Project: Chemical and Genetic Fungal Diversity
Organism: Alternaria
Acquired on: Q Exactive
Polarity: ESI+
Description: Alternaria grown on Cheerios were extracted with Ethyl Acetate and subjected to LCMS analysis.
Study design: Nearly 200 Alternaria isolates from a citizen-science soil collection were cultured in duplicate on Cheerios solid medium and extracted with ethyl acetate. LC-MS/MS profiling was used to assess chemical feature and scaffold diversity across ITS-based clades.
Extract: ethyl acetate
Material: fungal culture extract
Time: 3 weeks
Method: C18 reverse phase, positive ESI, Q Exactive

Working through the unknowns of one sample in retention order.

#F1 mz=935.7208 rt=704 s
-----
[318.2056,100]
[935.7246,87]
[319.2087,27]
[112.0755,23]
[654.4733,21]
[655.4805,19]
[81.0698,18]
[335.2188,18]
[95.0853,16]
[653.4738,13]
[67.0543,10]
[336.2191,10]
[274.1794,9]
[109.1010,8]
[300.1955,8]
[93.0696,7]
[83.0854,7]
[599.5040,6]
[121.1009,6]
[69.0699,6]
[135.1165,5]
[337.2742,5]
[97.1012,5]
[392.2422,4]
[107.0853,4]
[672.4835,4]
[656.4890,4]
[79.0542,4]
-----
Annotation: Tentative composition C57H98NaO8+. The selected precursor is its M+2 isotope peak.

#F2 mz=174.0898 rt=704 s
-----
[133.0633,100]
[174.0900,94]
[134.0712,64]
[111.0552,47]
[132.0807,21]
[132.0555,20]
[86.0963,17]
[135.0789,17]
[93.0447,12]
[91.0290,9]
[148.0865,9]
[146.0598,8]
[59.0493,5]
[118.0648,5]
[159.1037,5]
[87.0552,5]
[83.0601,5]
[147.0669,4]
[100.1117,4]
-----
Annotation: Fragments with one fitting formula: 134.0712 C7H8N3+, 132.0807 C9H10N+, 132.0555 C7H6N3+, 86.0963 C5H12N+, 59.0493 C3H7O+. Formula: undetermined. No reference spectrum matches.

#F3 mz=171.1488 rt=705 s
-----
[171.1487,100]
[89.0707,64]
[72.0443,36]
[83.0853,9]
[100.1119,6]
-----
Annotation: Likely formula C9H18N2O ([M+H]+, ion C9H19N2O+). Confidence 0.90.
Structure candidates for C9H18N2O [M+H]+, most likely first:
3-Cyclohexyl-1,1-dimethylurea, CN(C)C(=O)NC1CCCCC1 0.28
other 0.72
Peak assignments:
171.1487 precursor
100.1119 C6H14N+ (loss of C3H5NO)
89.0707 C3H9N2O+ (loss of C6H10)
83.0853 C6H11+ (loss of C3H8N2O)
72.0443 C3H6NO+ (loss of C6H13N)

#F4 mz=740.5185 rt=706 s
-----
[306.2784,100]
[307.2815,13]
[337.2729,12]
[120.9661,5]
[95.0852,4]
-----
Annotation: [M+H]+ of C41H74NO8P; a weak lead is LNAPE 18:2/N-18:2, CCCCCC=CCC=CCCCCCCCC(=O)NCCOP(=O)(O)OCC(O)COC(=O)CCCCCCCC=CCC=CCCCCC or something close to it. Likely class: Glycerophospholipids. Confidence 0.62.
Structure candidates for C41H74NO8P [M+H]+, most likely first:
LNAPE 18:2/N-18:2, CCCCCC=CCC=CCCCCCCCC(=O)NCCOP(=O)(O)OCC(O)COC(=O)CCCCCCCC=CCC=CCCCCC 0.62
other 0.38
Peak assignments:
337.2729 C21H37O3+
306.2784 C20H36NO+
95.0852 C7H11+

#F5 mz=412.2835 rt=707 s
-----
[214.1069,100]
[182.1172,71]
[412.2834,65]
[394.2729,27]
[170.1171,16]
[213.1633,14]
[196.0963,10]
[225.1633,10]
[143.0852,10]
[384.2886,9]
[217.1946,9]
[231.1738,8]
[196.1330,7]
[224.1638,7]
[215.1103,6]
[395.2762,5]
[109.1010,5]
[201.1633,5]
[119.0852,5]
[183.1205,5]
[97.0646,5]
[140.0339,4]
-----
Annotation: Ion formula C26H38NO3+; adduct and structure open. Confidence 0.99.
Peak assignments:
412.2834 precursor
394.2729 C26H36NO2+ (loss of H2O)
384.2886 C25H38NO2+ (loss of CO)
231.1738 C16H23O+
225.1633 C17H21+
224.1638 C13H22NO2+
217.1946 C16H25+
213.1633 C16H21+
201.1633 C15H21+
196.1330 C11H18NO2+
196.0963 C10H14NO3+
182.1172 C10H16NO2+
170.1171 C9H16NO2+
143.0852 C11H11+
140.0339 C6H6NO3+
119.0852 C9H11+
109.1010 C8H13+
97.0646 C6H9O+

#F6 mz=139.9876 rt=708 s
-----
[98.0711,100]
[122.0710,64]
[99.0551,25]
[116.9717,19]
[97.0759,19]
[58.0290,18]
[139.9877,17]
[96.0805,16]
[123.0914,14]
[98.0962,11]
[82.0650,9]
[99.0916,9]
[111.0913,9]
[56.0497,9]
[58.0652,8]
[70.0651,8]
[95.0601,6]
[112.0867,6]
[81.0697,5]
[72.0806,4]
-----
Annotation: Formula: undetermined. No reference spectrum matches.

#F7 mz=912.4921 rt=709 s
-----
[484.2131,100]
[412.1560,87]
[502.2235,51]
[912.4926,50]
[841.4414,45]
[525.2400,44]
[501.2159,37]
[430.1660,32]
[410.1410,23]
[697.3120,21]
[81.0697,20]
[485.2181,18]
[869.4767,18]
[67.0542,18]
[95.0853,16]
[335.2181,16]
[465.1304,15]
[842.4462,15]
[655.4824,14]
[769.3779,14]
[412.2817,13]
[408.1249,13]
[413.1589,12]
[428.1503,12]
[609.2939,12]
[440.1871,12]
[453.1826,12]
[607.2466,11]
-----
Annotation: Fragments with one fitting formula: 95.0853 C7H11+, 81.0697 C6H9+, 67.0542 C5H7+. Formula: undetermined. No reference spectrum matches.

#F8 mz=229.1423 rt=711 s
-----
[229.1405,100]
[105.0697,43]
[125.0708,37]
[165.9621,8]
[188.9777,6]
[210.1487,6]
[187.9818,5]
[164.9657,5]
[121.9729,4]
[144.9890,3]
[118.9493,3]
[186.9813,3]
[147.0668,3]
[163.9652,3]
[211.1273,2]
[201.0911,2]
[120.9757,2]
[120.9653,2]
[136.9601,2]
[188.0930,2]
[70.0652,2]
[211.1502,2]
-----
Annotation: Formula: undetermined. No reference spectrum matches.

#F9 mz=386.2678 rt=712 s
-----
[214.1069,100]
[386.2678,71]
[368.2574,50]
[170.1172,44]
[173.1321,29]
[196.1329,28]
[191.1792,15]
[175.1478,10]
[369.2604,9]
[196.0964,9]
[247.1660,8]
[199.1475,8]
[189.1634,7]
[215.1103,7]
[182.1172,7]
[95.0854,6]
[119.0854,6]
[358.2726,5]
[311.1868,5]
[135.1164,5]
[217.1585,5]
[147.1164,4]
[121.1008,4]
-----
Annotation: Likely formula C24H35NO3 ([M+H]+, ion C24H36NO3+). Confidence 0.92.
Peak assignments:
386.2678 precursor
368.2574 C24H34NO2+ (loss of H2O)
358.2726 C23H36NO2+ (loss of CO)
217.1585 C15H21O+
199.1475 C15H19+
196.1329 C11H18NO2+
196.0964 C10H14NO3+
191.1792 C14H23+
189.1634 C14H21+
182.1172 C10H16NO2+
175.1478 C13H19+
173.1321 C13H17+
170.1172 C9H16NO2+
147.1164 C11H15+
135.1164 C10H15+
121.1008 C9H13+
119.0854 C9H11+
95.0854 C7H11+

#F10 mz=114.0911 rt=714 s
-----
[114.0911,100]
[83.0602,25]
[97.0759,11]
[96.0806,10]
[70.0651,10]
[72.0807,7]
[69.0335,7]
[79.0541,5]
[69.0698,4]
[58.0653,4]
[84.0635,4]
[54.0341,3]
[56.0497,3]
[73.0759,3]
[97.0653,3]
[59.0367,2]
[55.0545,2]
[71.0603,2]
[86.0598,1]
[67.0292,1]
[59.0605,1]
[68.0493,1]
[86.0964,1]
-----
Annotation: Likely formula C6H11NO ([M+H]+, ion C6H12NO+). Confidence 0.80.
Structure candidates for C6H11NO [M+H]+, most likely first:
Caprolactam, OC1=NCCCCC1 0.41
3-iminohexan-2-one, CCCC(=N)C(C)=O 0.04
other 0.55
Peak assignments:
114.0911 precursor
97.0653 C6H9O+ (loss of NH3)
96.0806 C6H10N+ (loss of H2O)
86.0964 C5H12N+ (loss of CO)
86.0598 C4H8NO+ (loss of C2H4)
79.0541 C6H7+ (loss of H2O + NH3)
72.0807 C4H10N+ (loss of C2H2O)
70.0651 C4H8N+ (loss of C2H4O)
69.0698 C5H9+ (loss of CH3NO)
69.0335 C4H5O+ (loss of C2H7N)
68.0493 C4H6N+ (loss of C2H6O)
58.0653 C3H8N+ (loss of C3H4O)
56.0497 C3H6N+ (loss of C3H6O)
55.0545 C4H7+ (loss of C2H5NO)
54.0341 C3H4N+ (loss of C3H8O)

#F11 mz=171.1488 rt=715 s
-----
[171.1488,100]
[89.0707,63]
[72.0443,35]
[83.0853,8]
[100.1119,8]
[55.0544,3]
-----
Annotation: Likely formula C9H18N2O ([M+H]+, ion C9H19N2O+). Confidence 0.90.
Structure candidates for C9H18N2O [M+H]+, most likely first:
3-Cyclohexyl-1,1-dimethylurea, CN(C)C(=O)NC1CCCCC1 0.28
other 0.72
Peak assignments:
171.1488 precursor
100.1119 C6H14N+ (loss of C3H5NO)
89.0707 C3H9N2O+ (loss of C6H10)
83.0853 C6H11+ (loss of C3H8N2O)
72.0443 C3H6NO+ (loss of C6H13N)
55.0544 C4H7+

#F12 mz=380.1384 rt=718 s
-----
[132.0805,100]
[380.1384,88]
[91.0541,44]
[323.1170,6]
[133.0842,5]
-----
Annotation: Likely Benzomalvin B, CN1C(=O)c2ccccc2-n2c(nc3ccccc3c2=O)C1=Cc1ccccc1 (C24H17N3O2, [M+H]+). Confidence 0.73.
Structure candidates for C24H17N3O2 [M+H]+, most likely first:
Benzomalvin B, CN1C(=O)c2ccccc2-n2c(nc3ccccc3c2=O)C1=Cc1ccccc1 0.73
other 0.27
Peak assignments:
380.1384 precursor
323.1170 C22H15N2O+ (loss of C2H3NO)
132.0805 C9H10N+
91.0541 C7H7+ benzyl/tropylium

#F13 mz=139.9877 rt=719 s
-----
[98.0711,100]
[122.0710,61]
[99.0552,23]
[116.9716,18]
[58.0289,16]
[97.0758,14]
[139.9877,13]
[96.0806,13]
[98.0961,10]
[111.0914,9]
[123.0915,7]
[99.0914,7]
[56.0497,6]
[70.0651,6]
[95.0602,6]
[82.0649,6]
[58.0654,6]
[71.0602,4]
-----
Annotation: Formula: undetermined. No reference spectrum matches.

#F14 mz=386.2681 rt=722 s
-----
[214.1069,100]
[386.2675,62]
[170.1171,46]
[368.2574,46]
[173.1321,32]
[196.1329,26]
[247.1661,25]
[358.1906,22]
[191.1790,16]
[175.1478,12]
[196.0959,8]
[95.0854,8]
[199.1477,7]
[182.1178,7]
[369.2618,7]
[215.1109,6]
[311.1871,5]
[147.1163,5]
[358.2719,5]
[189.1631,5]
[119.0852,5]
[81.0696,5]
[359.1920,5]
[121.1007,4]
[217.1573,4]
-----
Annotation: Likely formula C24H35NO3 ([M+H]+, ion C24H36NO3+). Confidence 0.91.
Peak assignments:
386.2675 precursor
368.2574 C24H34NO2+ (loss of H2O)
217.1573 C15H21O+
199.1477 C15H19+
196.1329 C11H18NO2+
196.0959 C10H14NO3+
191.1790 C14H23+
189.1631 C14H21+
182.1178 C10H16NO2+
175.1478 C13H19+
173.1321 C13H17+
170.1171 C9H16NO2+
147.1163 C11H15+
121.1007 C9H13+
119.0852 C9H11+
95.0854 C7H11+
81.0696 C6H9+

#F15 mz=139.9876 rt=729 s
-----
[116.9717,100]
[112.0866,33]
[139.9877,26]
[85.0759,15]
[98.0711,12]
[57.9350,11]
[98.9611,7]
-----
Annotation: Likely inorganic or metal-containing ion. This scan alone may not settle the call. Confidence 0.78.

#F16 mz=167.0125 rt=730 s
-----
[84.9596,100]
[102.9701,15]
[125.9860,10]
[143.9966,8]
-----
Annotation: Likely inorganic or metal-containing ion. Confidence 0.80.

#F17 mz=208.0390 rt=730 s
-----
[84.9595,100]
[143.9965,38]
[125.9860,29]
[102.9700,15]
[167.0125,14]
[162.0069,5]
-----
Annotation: Reads as calcium adduct ion (CaC7H10N3O2+). Confidence 0.80.

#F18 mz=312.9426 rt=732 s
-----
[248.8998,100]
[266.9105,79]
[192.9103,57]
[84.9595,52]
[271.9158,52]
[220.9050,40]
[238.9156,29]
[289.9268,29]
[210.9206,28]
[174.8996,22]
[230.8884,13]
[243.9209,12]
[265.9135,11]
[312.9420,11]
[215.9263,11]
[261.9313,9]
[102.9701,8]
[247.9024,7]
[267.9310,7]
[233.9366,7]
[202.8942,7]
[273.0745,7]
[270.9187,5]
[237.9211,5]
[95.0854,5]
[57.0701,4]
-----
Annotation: Likely inorganic or metal-containing ion. Confidence 0.80.

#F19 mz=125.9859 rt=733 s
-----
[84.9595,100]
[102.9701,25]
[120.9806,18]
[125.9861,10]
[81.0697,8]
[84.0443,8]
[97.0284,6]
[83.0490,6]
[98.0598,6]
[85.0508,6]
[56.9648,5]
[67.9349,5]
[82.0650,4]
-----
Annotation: Reads as calcium adduct ion (CaC3H4NO2+). Confidence 0.65.
